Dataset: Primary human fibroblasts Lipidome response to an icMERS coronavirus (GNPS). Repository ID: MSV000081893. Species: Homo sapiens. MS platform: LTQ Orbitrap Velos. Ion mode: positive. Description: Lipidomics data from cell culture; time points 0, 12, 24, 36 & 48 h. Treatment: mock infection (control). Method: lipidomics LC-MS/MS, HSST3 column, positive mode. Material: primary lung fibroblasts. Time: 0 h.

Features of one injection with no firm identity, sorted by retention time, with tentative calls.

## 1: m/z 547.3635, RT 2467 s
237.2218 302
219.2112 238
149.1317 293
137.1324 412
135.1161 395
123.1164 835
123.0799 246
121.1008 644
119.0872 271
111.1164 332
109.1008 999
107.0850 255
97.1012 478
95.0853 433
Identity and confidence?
Small ions: 149.1317 C11H17+, 137.1324 C10H17+, 135.1161 C10H15+, 123.1164 C9H15+, 121.1008 C9H13+, 111.1164 C8H15+, 109.1008 C8H13+, 107.0850 C8H11+, 97.1012 C7H13+, 95.0853 C7H11+. Candidate ion formulas, none certain: C32H51O7+ (score 0.31, explains 80%). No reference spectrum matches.

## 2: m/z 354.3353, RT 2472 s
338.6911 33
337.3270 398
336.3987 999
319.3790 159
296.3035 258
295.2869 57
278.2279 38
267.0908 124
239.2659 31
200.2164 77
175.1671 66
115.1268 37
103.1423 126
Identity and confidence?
Ion formula probably C22H44NO2+. Much of the strong signal is not assigned to this ion.

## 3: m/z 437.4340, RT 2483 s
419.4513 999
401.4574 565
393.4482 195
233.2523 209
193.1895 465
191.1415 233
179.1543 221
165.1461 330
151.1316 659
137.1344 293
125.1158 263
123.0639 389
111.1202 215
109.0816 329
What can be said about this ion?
Ion formula C29H57O2+; adduct and structure open. A better scan would help confirm this. Much of the strong signal is not assigned to this ion.

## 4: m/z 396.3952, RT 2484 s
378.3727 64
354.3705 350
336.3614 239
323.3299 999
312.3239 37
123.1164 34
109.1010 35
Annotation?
Candidate ion formulas, none certain: C24H50N3O+ (score 0.29, explains 94%). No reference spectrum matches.

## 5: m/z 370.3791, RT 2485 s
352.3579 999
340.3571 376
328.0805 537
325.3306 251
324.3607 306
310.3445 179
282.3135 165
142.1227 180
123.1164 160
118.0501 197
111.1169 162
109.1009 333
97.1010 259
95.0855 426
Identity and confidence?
Small ions: 142.1227 C8H16NO+, 123.1164 C9H15+, 118.0501 C4H8NO3+, 111.1169 C8H15+, 109.1009 C8H13+, 97.1010 C7H13+, 95.0855 C7H11+. No formula scored well. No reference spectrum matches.

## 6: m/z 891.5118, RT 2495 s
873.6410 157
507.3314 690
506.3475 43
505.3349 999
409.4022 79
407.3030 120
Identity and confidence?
Ion formula probably C50H77NaO10P+. A better scan would help confirm this.

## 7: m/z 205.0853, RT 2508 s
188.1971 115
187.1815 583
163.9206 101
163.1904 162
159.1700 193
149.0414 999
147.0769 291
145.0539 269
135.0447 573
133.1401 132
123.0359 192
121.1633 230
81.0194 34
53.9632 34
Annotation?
Ion formula C12H13O3+; adduct and structure open. A better scan would help confirm this. Much of the strong signal is not assigned to this ion.

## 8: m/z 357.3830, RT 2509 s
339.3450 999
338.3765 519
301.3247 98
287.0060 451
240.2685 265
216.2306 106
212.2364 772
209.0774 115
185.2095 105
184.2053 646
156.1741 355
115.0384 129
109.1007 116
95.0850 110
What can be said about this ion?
Small ions: 156.1741 C10H22N+, 115.0384 C5H7O3+, 109.1007 C8H13+, 95.0850 C7H11+. No formula scored well. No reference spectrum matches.

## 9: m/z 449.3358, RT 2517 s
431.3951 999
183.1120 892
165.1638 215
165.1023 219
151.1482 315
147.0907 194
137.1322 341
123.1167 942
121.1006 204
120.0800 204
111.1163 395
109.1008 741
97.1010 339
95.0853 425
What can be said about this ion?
Small ions: 165.1638 C12H21+, 151.1482 C11H19+, 147.0907 C9H11N2+, 137.1322 C10H17+, 123.1167 C9H15+, 121.1006 C9H13+, 120.0800 C8H10N+, 111.1163 C8H15+, 109.1008 C8H13+, 97.1010 C7H13+, 95.0853 C7H11+. No formula scored well. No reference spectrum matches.

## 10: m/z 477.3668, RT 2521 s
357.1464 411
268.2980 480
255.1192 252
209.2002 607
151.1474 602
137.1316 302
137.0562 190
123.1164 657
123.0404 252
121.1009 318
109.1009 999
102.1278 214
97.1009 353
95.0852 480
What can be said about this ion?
Candidate ion formulas, none certain: C28H49N2O4+ (score 0.52, explains 83%). Top candidate: [M+H]+ of C28H48N2O4. Under C28H49N2O4+: peaks explained: 268.2980 C18H38N+, 209.2002 C13H25N2+, 151.1474 C11H19+, 137.1316 C10H17+, 137.0562 C3H9N2O4+, 123.1164 C9H15+, 123.0404 C2H7N2O4+, 121.1009 C9H13+, 109.1009 C8H13+, 102.1278 C6H16N+, 97.1009 C7H13+, 95.0852 C7H11+. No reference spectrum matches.

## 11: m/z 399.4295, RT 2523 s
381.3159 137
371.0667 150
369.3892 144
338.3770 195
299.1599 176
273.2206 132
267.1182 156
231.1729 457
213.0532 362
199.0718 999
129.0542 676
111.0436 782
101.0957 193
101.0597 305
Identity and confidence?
No formula scored well. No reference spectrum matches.

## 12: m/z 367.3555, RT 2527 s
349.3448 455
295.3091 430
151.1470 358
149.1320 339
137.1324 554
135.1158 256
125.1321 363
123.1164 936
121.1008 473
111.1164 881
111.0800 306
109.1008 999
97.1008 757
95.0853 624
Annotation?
Tentatively the lipid FA 24:1 (C24H46O2, [M+H]+). Estimated probability 0.58.
Peak formulas, by exact mass: 95.0853 C7H11+ | 97.1008 C7H13+ | 109.1008 C8H13+ | 111.0800 C7H11O+ | 111.1164 C8H15+ | 121.1008 C9H13+ | 123.1164 C9H15+ | 125.1321 C9H17+ | 135.1158 C10H15+ | 137.1324 C10H17+ | 149.1320 C11H17+ | 151.1470 C11H19+ | 349.3448 C24H45O+

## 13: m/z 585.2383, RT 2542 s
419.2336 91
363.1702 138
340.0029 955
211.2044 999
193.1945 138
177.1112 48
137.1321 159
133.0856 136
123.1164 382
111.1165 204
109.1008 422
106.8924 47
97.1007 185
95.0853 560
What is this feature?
Small ions: 137.1321 C10H17+, 123.1164 C9H15+, 111.1165 C8H15+, 109.1008 C8H13+, 97.1007 C7H13+, 95.0853 C7H11+. No formula scored well. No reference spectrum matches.

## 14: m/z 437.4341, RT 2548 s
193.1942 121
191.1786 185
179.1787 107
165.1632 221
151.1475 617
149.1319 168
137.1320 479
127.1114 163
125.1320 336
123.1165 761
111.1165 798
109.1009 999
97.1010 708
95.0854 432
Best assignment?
Ion C29H57O2+, likely [M+H]+ of C29H56O2; structure open. Estimated probability 0.86.
Peak formulas, by exact mass: 95.0854 C7H11+ | 97.1010 C7H13+ | 109.1009 C8H13+ | 111.1165 C8H15+ | 123.1165 C9H15+ | 125.1320 C9H17+ | 127.1114 C8H15O+ | 137.1320 C10H17+ | 149.1319 C11H17+ | 151.1475 C11H19+ | 165.1632 C12H21+ | 179.1787 C13H23+ | 191.1786 C14H23+ | 193.1942 C14H25+

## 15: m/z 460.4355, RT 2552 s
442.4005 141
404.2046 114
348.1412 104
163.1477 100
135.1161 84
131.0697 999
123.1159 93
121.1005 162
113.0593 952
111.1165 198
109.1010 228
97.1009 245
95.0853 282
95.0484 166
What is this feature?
Candidate ion formulas, none certain: C27H58NO4+ (score 0.59, explains 79%). Under C27H58NO4+: main product ions: 163.1477 C12H19+, 135.1161 C10H15+, 131.0697 C6H11O3+, 123.1159 C9H15+, 121.1005 C9H13+, 113.0593 C6H9O2+, 111.1165 C8H15+, 109.1010 C8H13+, 97.1009 C7H13+, 95.0853 C7H11+, 95.0484 C6H7O+. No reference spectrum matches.

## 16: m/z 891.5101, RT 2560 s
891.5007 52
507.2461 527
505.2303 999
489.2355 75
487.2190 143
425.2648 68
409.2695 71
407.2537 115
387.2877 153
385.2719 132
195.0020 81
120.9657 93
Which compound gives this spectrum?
Ion C50H77NaO10P+, likely [M+Na]+ of C50H77O10P; structure open. Class: Glycerophospholipids. Estimated probability 0.79.
Peak formulas, by exact mass: 195.0020 C3H9NaO6P+

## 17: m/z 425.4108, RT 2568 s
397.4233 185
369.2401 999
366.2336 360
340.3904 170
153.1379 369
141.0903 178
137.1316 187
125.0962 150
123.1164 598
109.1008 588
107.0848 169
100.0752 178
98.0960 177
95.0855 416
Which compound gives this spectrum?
Small ions: 153.1379 C9H17N2+, 137.1316 C10H17+, 125.0962 C8H13O+, 123.1164 C9H15+, 109.1008 C8H13+, 107.0848 C8H11+, 98.0960 C6H12N+, 95.0855 C7H11+. No formula scored well. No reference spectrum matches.

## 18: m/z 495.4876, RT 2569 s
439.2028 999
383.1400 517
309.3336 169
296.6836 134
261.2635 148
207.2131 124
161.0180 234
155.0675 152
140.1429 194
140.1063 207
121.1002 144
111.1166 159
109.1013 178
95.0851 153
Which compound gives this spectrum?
Small ions: 140.1429 C9H18N+, 121.1002 C9H13+, 111.1166 C8H15+, 109.1013 C8H13+, 95.0851 C7H11+. No formula scored well. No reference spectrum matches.

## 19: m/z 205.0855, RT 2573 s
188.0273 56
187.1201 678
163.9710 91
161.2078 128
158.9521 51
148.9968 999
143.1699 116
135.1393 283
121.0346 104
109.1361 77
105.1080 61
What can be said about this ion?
Ion formula probably C12H13O3+. Much of the strong signal is not assigned to this ion.

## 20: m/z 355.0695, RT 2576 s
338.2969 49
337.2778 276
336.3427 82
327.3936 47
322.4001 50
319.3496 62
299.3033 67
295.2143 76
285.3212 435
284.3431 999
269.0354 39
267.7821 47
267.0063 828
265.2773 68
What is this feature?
Reads as siloxane background ion. A better scan would help confirm this. Estimated probability 0.93.

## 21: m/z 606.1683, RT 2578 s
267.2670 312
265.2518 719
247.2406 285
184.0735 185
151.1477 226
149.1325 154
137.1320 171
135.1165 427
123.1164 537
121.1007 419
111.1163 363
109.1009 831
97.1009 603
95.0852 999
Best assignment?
Small ions: 151.1477 C11H19+, 149.1325 C11H17+, 137.1320 C10H17+, 135.1165 C10H15+, 123.1164 C9H15+, 121.1007 C9H13+, 111.1163 C8H15+, 109.1009 C8H13+, 97.1009 C7H13+, 95.0852 C7H11+. No formula scored well. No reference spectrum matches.

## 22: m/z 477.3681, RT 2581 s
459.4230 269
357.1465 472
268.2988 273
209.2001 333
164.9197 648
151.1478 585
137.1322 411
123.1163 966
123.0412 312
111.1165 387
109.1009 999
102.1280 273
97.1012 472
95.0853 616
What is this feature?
Small ions: 151.1478 C11H19+, 137.1322 C10H17+, 123.1163 C9H15+, 111.1165 C8H15+, 109.1009 C8H13+, 102.1280 C6H16N+, 97.1012 C7H13+, 95.0853 C7H11+. No formula scored well. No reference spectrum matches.

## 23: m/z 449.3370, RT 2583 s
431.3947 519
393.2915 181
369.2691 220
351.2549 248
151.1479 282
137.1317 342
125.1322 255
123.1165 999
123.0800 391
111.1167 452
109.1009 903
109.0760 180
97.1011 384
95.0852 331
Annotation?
Small ions: 151.1479 C11H19+, 137.1317 C10H17+, 125.1322 C9H17+, 123.1165 C9H15+, 111.1167 C8H15+, 109.1009 C8H13+, 109.0760 C6H9N2+, 97.1011 C7H13+, 95.0852 C7H11+. No formula scored well. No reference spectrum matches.

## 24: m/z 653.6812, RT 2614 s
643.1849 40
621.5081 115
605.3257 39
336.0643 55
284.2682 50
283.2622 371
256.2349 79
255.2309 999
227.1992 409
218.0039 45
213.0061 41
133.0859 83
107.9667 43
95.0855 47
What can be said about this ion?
Candidate ion formulas, none certain: C43H89O3+ (score 0.51, explains 46%). Top candidate: [M+H]+ of C43H88O3. Under C43H89O3+: assigned ions: 283.2622 C18H35O2+, 255.2309 C16H31O2+, 227.1992 C14H27O2+, 95.0855 C7H11+. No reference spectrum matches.

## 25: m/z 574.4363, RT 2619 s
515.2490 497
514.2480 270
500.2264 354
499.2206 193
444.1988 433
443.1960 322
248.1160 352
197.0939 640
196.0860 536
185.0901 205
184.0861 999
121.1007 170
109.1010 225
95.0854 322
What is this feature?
Small ions: 121.1007 C9H13+, 109.1010 C8H13+, 95.0854 C7H11+. No formula scored well. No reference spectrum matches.

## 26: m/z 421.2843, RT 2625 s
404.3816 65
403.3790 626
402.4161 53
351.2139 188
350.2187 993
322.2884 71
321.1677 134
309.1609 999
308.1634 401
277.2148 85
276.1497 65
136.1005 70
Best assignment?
Ion C27H37N2O2+, likely [M+H]+ of C27H36N2O2; structure open.

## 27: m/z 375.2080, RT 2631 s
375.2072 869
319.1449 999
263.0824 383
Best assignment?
Losses from the precursor: C4H8 to 319.1449. Candidate ion formulas, none certain: C23H32ClO2+ (score 0.18, explains 100%). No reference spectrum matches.

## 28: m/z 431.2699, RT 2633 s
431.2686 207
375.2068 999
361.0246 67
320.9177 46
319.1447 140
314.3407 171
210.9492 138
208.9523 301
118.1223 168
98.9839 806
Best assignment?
Losses from the precursor: C4H8 to 375.2068. Small ions: 118.1223 C6H16NO+. No formula scored well. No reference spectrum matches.

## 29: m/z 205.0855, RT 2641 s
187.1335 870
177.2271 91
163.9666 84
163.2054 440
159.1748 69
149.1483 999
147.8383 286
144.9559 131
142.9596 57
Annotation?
Ion formula probably C12H13O3+. Much of the strong signal is not assigned to this ion.
